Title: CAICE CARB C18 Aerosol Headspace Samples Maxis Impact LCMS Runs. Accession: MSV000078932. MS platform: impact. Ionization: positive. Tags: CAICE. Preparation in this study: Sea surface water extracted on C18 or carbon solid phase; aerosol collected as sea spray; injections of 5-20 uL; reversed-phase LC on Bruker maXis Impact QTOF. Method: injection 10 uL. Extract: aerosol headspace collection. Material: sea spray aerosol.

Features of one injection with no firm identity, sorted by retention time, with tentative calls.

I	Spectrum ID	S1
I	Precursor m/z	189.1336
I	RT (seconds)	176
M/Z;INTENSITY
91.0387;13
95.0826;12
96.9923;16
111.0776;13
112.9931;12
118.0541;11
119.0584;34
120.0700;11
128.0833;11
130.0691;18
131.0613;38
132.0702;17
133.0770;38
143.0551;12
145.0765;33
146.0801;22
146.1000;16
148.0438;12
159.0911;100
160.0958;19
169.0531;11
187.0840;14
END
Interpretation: Small ions: 146.0801 C6H12NO3+.

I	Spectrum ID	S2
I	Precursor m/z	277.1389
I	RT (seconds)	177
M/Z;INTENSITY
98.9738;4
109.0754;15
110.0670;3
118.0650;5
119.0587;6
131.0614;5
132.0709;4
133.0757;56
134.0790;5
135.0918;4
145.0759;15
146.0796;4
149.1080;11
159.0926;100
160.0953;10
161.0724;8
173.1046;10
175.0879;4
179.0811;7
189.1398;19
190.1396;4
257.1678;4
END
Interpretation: Formula candidates: C11H21N2O6+, score 0.32.

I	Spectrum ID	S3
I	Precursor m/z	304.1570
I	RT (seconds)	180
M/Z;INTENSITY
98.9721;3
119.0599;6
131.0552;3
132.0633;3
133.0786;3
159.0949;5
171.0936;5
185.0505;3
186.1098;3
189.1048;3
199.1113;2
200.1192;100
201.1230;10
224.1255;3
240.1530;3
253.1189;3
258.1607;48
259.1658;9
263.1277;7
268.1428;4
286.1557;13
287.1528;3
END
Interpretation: Assigned ions: 159.0949 C9H16Cl+, 119.0599 C7H7N2+. Best ion formula, uncertain: C17H23ClN3+.

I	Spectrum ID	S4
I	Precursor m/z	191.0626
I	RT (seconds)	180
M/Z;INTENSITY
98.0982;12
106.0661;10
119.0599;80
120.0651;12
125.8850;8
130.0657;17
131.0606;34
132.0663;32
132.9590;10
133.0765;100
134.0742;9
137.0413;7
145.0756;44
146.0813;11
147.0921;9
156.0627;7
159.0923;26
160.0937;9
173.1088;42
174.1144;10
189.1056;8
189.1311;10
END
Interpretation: Peaks explained: 159.0923 C10H11N2+, 133.0765 C8H9N2+, 119.0599 C7H7N2+. Best ion formula, uncertain: C10H11N2S+.
Ranked candidates for C10H10N2S [M+H]+: 3-(1H-benzimidazol-2-yl)propanethial, S=CCCc1nc2ccccc2[nH]1 (21%); 3,4-dihydro-1H-[1,3]thiazino[3,4-a]benzimidazole, c1ccc2c(c1)nc1n2CSCC1 (3%); not listed (76%)

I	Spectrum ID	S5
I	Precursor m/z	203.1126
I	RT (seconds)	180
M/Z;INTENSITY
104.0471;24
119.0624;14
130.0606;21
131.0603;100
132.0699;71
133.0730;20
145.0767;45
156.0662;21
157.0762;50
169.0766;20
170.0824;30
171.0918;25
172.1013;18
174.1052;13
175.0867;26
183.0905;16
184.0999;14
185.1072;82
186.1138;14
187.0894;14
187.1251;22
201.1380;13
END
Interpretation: No confident match or formula.

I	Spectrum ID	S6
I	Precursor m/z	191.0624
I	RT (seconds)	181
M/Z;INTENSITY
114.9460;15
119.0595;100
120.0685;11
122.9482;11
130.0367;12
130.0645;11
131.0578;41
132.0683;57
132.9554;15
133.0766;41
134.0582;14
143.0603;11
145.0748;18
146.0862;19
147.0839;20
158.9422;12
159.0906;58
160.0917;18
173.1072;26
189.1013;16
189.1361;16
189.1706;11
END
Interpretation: Neutral losses: CH4S to 143.0603. Formula candidates: C10H11N2S+, score 0.58. The first would be C10H10N2S as [M+H]+. Assuming C10H11N2S+: peaks explained: 159.0906 C10H11N2+, 133.0766 C8H9N2+, 130.0645 C9H8N+, 119.0595 C7H7N2+.

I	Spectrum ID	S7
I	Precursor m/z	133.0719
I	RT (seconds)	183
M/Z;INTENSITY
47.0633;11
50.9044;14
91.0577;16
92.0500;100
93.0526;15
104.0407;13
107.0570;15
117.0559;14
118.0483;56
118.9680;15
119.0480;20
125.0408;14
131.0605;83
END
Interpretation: Small ions: 118.0483 C4H8NO3+.

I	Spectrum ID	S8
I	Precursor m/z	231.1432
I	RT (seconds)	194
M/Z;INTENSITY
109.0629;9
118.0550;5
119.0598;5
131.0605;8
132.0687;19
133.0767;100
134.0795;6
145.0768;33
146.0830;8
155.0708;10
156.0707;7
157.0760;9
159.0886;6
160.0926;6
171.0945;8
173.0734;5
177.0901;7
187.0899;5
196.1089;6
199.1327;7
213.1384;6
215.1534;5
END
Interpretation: Formula candidates: C9H19N4O3+, score 0.14.

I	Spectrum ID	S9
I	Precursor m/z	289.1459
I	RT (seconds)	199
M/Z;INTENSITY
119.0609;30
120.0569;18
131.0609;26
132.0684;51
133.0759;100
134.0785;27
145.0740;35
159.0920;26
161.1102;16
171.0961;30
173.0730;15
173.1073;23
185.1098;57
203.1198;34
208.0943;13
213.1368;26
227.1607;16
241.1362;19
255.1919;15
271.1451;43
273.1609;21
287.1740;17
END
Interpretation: Not annotated.

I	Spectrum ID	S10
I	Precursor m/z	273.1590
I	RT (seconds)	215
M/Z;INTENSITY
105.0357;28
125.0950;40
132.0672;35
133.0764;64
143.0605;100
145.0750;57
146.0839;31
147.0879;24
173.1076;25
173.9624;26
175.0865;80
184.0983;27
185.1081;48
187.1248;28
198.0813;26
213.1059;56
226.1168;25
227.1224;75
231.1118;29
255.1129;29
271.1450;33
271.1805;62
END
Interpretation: Neutral losses: C3H6 to 231.1118.

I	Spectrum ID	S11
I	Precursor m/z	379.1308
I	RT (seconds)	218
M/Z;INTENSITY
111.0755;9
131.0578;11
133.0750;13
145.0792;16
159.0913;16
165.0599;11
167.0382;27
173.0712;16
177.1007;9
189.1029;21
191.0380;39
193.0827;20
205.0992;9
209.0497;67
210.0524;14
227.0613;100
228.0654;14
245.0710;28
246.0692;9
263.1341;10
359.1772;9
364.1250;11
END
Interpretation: Formula candidates: C18H23N2O5S+, score 0.24.

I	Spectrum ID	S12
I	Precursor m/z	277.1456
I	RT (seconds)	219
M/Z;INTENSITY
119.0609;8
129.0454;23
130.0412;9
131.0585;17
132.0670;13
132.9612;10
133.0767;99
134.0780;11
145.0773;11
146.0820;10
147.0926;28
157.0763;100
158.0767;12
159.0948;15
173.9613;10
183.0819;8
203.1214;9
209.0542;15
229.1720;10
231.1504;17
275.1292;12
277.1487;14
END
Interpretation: Formula candidates: C16H22ClN2+, score 0.44.

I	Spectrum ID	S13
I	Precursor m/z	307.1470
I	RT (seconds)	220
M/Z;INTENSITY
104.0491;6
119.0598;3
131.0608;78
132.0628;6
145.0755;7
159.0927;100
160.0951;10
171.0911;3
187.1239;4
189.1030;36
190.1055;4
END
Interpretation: Formula candidates: C12H23N2O7+, score 0.09.

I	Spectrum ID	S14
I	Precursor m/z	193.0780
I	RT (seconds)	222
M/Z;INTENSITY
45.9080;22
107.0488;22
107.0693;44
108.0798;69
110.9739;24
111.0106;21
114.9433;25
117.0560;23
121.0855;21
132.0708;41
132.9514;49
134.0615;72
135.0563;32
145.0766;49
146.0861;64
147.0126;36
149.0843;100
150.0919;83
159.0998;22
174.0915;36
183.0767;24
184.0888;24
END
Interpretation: Small ions: 121.0855 C5H13O3+.

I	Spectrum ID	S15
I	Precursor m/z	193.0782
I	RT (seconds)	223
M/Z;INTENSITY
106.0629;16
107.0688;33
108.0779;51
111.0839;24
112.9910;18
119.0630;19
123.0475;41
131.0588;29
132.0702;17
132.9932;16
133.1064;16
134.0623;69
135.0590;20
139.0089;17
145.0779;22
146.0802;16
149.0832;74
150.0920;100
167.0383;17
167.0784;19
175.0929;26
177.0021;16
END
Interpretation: Small ions: 107.0688 C4H11O3+.

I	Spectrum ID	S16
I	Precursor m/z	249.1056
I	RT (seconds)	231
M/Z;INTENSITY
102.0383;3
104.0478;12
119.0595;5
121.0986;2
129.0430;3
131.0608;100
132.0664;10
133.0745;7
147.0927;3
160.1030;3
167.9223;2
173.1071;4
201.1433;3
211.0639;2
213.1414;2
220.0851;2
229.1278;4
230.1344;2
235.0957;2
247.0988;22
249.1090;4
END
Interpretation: Formula candidates: C13H17N2OS+, score 0.50. The first would be C13H16N2OS as [M+H]+. Assuming C13H17N2OS+: fragments: 133.0745 C8H9N2+, 119.0595 C7H7N2+, 104.0478 C7H6N+.

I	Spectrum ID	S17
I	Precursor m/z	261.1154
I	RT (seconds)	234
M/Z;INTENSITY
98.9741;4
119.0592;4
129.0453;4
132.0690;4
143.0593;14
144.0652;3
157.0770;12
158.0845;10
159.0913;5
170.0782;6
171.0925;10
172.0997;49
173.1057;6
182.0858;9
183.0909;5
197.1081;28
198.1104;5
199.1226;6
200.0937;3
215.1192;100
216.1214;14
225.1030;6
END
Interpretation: Likely calcium adduct ion: CaC12H19N3O+.

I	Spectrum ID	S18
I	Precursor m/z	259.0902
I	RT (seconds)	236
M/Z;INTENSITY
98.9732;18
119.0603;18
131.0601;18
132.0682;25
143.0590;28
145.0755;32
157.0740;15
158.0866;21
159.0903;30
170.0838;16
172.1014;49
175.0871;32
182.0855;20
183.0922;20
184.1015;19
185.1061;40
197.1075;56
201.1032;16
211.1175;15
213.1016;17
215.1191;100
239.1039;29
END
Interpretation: Formula candidates: C14H15N2OS+, score 0.27.

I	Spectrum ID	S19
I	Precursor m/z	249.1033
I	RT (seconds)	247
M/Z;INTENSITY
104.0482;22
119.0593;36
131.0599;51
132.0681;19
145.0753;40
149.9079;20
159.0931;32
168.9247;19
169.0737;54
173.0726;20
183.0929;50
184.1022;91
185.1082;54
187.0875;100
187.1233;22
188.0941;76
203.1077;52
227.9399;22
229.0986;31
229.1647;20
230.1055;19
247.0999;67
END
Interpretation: Neutral losses: HF to 229.0986. Formula candidates: C13H17N2OS+, score 0.29.

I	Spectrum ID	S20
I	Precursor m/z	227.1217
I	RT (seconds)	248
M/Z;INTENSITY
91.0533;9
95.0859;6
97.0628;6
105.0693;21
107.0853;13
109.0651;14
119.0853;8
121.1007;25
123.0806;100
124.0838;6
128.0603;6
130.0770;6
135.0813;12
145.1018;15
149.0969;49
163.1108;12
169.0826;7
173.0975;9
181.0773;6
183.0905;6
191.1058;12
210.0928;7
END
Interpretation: Formula candidates: C11H19N2OS+, score 0.68. The first would be C11H18N2OS as [M+H]+. Assuming C11H19N2OS+: main product ions: 149.0969 C10H13O+, 145.1018 C11H13+, 123.0806 C8H11O+, 121.1007 C9H13+, 109.0651 C7H9O+, 105.0693 C8H9+.

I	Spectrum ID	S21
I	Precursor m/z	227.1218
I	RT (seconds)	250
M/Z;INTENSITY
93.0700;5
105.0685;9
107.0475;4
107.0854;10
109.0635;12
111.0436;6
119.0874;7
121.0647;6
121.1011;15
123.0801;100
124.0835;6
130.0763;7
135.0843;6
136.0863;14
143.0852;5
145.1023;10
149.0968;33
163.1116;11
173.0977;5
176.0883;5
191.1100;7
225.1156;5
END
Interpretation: Formula candidates: C11H19N2OS+, score 0.19.

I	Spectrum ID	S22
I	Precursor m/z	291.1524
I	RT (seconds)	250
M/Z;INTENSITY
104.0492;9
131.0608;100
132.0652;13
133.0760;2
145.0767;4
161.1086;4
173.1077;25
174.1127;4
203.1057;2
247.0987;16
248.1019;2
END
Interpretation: Formula candidates: C12H23N2O6+, score 0.18.
